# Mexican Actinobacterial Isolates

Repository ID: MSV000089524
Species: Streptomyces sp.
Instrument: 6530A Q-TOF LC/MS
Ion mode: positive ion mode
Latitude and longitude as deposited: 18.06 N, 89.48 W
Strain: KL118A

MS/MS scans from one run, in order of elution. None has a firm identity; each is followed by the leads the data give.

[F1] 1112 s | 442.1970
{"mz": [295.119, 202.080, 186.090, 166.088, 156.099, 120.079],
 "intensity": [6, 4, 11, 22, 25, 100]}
C23H28N3O6+; most likely C23H27N3O6 as [M+H]+. No structure assigned. This scan alone may not settle the call.
Peak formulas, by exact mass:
120.079 C8H10N+
156.099 C8H14NO2+
186.090 C12H12NO+
202.080 C7H12N3O4+
Possible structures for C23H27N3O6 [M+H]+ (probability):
Glu-Phe-Phe, NC(CCC(=O)O)C(=O)NC(Cc1ccccc1)C(=O)NC(Cc1ccccc1)C(=O)O 5%
NC(CCC(=O)NC(Cc1ccccc1)C(=O)O)C(=O)NC(Cc1ccccc1)C(=O)O (in silico) 4%
NC(CCC(=O)NC(Cc1ccccc1)C(=O)NC(Cc1ccccc1)C(=O)O)C(=O)O (in silico) 3%
not listed 88%

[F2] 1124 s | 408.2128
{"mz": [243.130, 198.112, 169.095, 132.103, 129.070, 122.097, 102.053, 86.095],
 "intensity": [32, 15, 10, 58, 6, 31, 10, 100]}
Fragments with one fitting formula: 122.097 C8H12N+, 102.053 C4H8NO2+, 86.095 C5H12N+. Possible markers: 86.095 (leucine or isoleucine immonium).

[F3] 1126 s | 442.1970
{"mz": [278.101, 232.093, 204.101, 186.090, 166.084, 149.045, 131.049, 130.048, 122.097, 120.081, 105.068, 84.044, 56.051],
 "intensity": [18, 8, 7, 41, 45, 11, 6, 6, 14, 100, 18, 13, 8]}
C23H28N3O6+; most likely C23H27N3O6 as [M+H]+. No structure assigned. Class: Carboxylic acids and derivatives. This scan alone may not settle the call.
Peak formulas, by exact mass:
56.051 C3H6N+
84.044 C4H6NO+
105.068 C8H9+
120.081 C8H10N+
122.097 C8H12N+
130.048 C5H8NO3+
131.049 C9H7O+
149.045 C5H9O5+
166.084 C9H12NO2+
186.090 C12H12NO+
204.101 C12H14NO2+
278.101 C14H16NO5+
Possible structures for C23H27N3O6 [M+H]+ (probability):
NC(CCC(=O)NC(Cc1ccccc1)C(=O)O)C(=O)NC(Cc1ccccc1)C(=O)O (in silico) 11%
NC(CCC(=O)NC(Cc1ccccc1)C(=O)NC(Cc1ccccc1)C(=O)O)C(=O)O (in silico) 8%
not listed 81%

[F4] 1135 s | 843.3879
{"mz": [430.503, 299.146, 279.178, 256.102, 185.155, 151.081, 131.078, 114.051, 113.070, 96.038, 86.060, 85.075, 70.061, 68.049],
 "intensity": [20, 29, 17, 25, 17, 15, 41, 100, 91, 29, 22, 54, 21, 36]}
Fragments with one fitting formula: 86.060 C4H8NO+, 85.075 C4H9N2+.

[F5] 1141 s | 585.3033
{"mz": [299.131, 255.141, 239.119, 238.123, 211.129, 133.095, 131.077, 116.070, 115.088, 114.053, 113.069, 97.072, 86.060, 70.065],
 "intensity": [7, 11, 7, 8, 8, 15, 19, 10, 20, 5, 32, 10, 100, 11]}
Fragments with one fitting formula: 133.095 C5H13N2O2+, 116.070 C5H10NO2+, 86.060 C4H8NO+, 70.065 C4H8N+.

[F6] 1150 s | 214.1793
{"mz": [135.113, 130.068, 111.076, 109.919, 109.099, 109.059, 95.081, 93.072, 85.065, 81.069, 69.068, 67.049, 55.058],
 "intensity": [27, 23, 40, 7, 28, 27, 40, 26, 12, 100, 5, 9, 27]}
Ion formula C12H24NO2+; adduct and structure open. Much of the strong signal is not assigned to this ion.

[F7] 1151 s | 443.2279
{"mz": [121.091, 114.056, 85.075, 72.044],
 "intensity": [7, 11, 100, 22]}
Fragments with one fitting formula: 114.056 C5H8NO2+, 85.075 C4H9N2+, 72.044 C3H6NO+.

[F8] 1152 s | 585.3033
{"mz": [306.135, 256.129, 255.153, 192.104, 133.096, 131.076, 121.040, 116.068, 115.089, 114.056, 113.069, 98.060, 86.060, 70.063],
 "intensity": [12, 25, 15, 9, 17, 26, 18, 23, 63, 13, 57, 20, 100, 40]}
Fragments with one fitting formula: 116.068 C5H10NO2+, 114.056 C5H8NO2+, 86.060 C4H8NO+, 70.063 C4H8N+. Possible markers: 70.063 (proline immonium).
